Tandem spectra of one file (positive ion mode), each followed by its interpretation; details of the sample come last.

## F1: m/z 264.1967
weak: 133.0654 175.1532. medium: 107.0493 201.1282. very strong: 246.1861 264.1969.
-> [M+H]+ of C16H25NO2, probably Desvenlafaxine, CN(C)CC(c1ccc(O)cc1)C1(O)CCCCC1. Class: Organooxygen compounds. (p = 0.74). RT = 173 s.
Assigned peaks: 107.0493 C7H7O+ | 201.1282 C14H17O+ | 246.1861 C16H24NO+ | 264.1969 C16H26NO2+ (precursor)
Structure candidates for C16H25NO2 [M+H]+, most likely first: Desvenlafaxine, CN(C)CC(c1ccc(O)cc1)C1(O)CCCCC1: 0.74 | something else: 0.26

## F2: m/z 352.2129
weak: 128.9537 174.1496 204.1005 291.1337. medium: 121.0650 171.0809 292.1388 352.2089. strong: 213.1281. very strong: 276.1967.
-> Ranked ion formulas (unconfirmed): C19H30NO5+ (45% of fragment height). Fragments with one fitting formula: 121.0650 C8H9O+. RT = 176 s

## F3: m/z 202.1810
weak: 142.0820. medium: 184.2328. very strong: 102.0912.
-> Ion formula probably C11H24NO2+. (p = 0.79). RT = 191 s.
Assigned peaks: 102.0912 C5H12NO+
Structure candidates for C11H23NO2 [M+H]+, most likely first: 4-Hydroxy-1-(2-hydroxyethyl)-2,2,6,6-tetramethylpiperidine, CC1(C)CC(O)CC(C)(C)N1CCO: 0.14 | something else: 0.86

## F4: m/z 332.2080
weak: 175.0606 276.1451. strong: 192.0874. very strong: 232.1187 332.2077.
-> Ranked ion formulas (unconfirmed): C16H30NO6+ (90% of fragment height). Under C16H30NO6+: fragments: 232.1187 C10H18NO5+, 192.0874 C7H14NO5+. RT = 196 s

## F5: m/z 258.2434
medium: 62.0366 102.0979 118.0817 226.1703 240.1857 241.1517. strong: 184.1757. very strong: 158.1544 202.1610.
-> Ion formula probably C15H32NO2+. RT = 227 s

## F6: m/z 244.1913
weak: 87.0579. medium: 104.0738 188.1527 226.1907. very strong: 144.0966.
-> Composition C13H26NO3+; not identified further. A better scan would help confirm this. Some main peaks are unassigned, so the spectrum may be mixed. RT = 228 s

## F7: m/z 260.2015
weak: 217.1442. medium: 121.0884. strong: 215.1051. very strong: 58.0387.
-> Ion formula probably C17H26NO+. Some main peaks are unassigned, so the spectrum may be mixed. RT = 246 s

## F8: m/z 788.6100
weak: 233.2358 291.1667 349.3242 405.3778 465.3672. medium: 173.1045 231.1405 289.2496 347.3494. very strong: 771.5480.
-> Ion formula probably C40H86NO13+. A better scan would help confirm this. Some main peaks are unassigned, so the spectrum may be mixed. RT = 421 s

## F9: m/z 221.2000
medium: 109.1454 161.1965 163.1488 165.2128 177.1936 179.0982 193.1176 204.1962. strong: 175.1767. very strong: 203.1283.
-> Fragments with one fitting formula: 163.1488 C12H19+. RT = 425 s

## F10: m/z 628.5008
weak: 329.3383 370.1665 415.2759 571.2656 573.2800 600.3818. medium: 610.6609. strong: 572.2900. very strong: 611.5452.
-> Ion formula probably C32H70NO10+. A better scan would help confirm this. Some main peaks are unassigned, so the spectrum may be mixed. RT = 505 s

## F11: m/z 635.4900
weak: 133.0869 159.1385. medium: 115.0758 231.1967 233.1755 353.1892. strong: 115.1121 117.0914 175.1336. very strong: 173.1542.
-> Fragments with one fitting formula: 173.1542 C10H21O2+, 117.0914 C6H13O2+, 115.1121 C7H15O+, 115.0758 C6H11O2+. RT = 515 s

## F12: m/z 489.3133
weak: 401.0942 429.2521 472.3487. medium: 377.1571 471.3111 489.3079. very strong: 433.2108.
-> Composition C29H46O4P+; not identified further. A better scan would help confirm this. Some main peaks are unassigned, so the spectrum may be mixed. RT = 763 s

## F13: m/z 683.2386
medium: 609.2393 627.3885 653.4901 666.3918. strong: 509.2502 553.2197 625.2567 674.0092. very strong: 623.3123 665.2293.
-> Losses from the precursor: H2O to 665.2293, C2H2O3 to 609.2393. RT = 783 s

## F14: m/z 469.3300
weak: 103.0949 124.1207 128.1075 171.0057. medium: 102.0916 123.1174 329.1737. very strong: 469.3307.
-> Ion formula probably C25H45N2O6+. (p = 0.52). RT = 1060 s.
Assigned peaks: 102.0916 C5H12NO+ | 123.1174 C9H15+ | 128.1075 C7H14NO+ | 469.3307 C25H45N2O6+ (precursor)

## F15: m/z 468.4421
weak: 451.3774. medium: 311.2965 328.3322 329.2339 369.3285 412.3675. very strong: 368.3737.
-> Ion formula probably C29H58NO3+. RT = 1077 s

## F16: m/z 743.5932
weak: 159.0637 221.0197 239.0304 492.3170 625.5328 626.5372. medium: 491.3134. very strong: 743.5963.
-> Ranked ion formulas (unconfirmed): C41H85NaO7P+ (76% of fragment height); C45H79N2O6+ (76% of fragment height). RT = 1464 s

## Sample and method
Source: Homo sapiens
Instrument: LTQ Velos ETD
Run details: method: lipidomics LC-MS/MS positive mode; material: cerebrospinal fluid; clinical group: reference population (no known metabolic disease)
Dataset: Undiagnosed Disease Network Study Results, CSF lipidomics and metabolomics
